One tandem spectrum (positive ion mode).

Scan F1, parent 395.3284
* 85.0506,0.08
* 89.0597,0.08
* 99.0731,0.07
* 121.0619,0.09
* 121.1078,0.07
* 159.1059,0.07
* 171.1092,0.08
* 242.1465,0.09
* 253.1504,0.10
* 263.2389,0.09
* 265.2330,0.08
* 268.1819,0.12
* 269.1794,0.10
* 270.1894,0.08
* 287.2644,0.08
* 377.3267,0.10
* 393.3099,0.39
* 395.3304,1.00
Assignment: Small ions: 89.0597 C4H9O2+. Commonly read as 89.0597 (polyethylene glycol unit), though other structures fit. Retention time: 9.2 min.

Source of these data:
Source given for the study: environmental samples
Acquired on: maXis
Sample: treatment: cadaver decomposition; method: reverse phase C18, positive ESI, maXis II; material: soil swab near human cadaver; setting: temperate forest facility
Project: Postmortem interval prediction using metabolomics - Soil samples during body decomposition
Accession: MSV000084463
